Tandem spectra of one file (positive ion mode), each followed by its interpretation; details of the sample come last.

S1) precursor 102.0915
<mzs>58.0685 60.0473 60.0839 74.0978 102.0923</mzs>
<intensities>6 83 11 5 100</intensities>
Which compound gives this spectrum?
Ion formula probably C5H12NO+. Retention time: 53 s.

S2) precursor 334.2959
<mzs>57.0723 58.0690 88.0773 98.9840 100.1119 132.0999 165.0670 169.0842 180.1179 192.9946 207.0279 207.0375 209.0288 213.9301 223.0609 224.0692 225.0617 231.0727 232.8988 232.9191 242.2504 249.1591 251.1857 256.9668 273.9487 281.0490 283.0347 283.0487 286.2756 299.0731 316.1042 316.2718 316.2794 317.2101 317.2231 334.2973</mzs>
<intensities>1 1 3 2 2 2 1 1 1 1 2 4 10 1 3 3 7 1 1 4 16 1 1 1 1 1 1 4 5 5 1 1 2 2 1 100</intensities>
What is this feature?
Ion formula probably C18H40NO4+. A better scan would help confirm this. Retention time: 50 s.

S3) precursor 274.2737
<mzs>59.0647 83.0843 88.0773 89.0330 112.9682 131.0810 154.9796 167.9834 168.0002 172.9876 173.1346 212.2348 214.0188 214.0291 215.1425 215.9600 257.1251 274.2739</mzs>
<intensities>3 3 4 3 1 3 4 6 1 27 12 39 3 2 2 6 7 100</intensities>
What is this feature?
Ion formula probably C16H36NO2+. Retention time: 51 s.

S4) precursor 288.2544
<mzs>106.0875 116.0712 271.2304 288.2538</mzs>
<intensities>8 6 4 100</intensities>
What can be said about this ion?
[M+H]+ of C16H33NO3; a weak lead is Lauryl diethanolamide, CCCCCCCCCCCC(=O)N(CCO)CCO or something close to it. Confidence 0.52. Retention time: 56 s.
Annotated peaks: 288.2538 precursor; 116.0712 C5H10NO2+ (C11H24O lost); 106.0875 C4H12NO2+ (C12H22O lost)
Chance of each structure for C16H33NO3 [M+H]+: Lauryl diethanolamide, CCCCCCCCCCCC(=O)N(CCO)CCO, p=0.48; N-[2-(2-hydroxyethoxy)ethyl]dodecanamide, CCCCCCCCCCCC(=O)NCCOCCO, p=0.05; something else, p=0.47

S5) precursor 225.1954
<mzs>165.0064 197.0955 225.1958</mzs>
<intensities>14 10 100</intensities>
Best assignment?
Ion formula probably C13H25N2O+. A better scan would help confirm this. Retention time: 43 s.

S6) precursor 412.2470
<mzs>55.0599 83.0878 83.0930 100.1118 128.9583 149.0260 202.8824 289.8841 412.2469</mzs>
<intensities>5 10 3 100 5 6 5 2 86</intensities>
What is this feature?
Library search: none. Tentative formulas, best first: C25H34NO4+, score 0.33. Small ions: 100.1118 C6H14N+. Retention time: 52 s.

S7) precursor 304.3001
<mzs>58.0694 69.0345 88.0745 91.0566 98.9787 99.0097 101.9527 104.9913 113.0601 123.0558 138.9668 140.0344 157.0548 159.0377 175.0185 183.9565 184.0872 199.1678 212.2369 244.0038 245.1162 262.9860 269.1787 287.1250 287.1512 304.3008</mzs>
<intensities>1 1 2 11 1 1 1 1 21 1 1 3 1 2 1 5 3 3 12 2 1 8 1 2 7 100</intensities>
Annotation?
Ion formula C21H38N+; adduct and structure open. A better scan would help confirm this. Retention time: 54 s.

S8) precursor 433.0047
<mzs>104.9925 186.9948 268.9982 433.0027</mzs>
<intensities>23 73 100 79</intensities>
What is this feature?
Reads as salt cluster ion (C10H15O10Na6+). Confidence 0.83. Retention time: 23 s.

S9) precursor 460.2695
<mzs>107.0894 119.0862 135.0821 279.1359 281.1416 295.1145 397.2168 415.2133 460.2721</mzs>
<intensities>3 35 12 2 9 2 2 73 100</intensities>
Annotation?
Ion formula probably C26H38NO6+. Confidence 0.59. Retention time: 43 s.
Annotated peaks: 460.2721 precursor; 415.2133 C24H31O6+ (C2H7N lost); 281.1416 C18H19NO2+•; 119.0862 C9H11+

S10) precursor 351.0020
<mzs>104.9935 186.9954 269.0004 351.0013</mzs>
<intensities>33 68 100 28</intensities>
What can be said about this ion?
Reads as salt cluster ion (C8H12O8Na5+). Confidence 0.88. Retention time: 22 s.

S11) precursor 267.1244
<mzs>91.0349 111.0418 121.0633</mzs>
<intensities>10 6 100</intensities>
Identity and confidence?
Ion formula probably C14H19O5+. A better scan would help confirm this. Retention time: 35 s.

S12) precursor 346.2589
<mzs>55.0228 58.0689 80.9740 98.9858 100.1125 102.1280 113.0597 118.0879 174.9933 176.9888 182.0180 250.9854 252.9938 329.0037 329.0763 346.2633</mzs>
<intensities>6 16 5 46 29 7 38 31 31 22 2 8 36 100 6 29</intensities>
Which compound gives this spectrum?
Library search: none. No confident formula. Small ions: 102.1280 C6H16N+, 100.1125 C6H14N+. Retention time: 27 s.

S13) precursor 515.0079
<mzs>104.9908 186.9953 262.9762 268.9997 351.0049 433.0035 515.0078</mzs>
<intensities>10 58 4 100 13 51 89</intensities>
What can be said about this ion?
Reads as salt cluster ion (C12H18O12Na7+). Confidence 0.92. Retention time: 23 s.

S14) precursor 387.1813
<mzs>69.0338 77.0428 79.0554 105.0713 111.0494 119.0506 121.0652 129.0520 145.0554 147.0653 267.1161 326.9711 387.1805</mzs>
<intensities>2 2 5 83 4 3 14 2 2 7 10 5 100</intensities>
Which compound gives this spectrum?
Tentatively Cc1ccc(C2OC3COC(c4ccc(C)cc4)OC3C(C(O)CO)O2)cc1 (C22H26O6, [M+H]+). Confidence 0.60. Retention time: 38 s.
Annotated peaks: 387.1805 precursor; 267.1161 C21H15+ (CH12O6 lost); 147.0653 C6H11O4+; 121.0652 C8H9O+; 105.0713 C8H9+; 79.0554 C6H7+
Chance of each structure for C22H26O6 [M+H]+: Cc1ccc(C2OC3COC(c4ccc(C)cc4)OC3C(C(O)CO)O2)cc1, p=0.60; Cc1ccc(COC2OC3COC(c4ccc(C)cc4)OC3C(O)C2O)cc1, p=0.05; something else, p=0.35

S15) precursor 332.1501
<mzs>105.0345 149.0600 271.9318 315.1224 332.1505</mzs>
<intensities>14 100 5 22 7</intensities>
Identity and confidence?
[M+NH4]+ of C18H18O5, probably Diethylene glycol dibenzoate, O=C(OCCOCCOC(=O)c1ccccc1)c1ccccc1. Confidence 0.87. Retention time: 41 s.
Annotated peaks: 332.1505 precursor; 315.1224 C18H19O5+ (NH3 lost); 149.0600 C9H9O2+ (piece *CCOC(=O)c1ccccc1); 105.0345 C7H5O+ benzoyl
Chance of each structure for C18H18O5 [M+NH4]+: Diethylene glycol dibenzoate, O=C(OCCOCCOC(=O)c1ccccc1)c1ccccc1, p=0.87; something else, p=0.13

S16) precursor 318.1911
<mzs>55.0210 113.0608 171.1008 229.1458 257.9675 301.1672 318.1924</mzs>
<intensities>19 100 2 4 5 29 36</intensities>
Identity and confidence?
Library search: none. Tentative formulas, best first: C15H28NO6+, score 0.87. Under C15H28NO6+: peaks explained: 301.1672 C15H25O6+, 113.0608 C6H9O2+. Retention time: 35 s.

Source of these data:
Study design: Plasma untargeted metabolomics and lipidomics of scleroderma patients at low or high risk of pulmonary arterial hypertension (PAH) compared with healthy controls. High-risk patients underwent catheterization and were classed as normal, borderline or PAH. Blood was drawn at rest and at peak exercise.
Sample: run type: standard; material: lipid standards; method: reversed-phase LC-MS, positive mode, QTOF
Title: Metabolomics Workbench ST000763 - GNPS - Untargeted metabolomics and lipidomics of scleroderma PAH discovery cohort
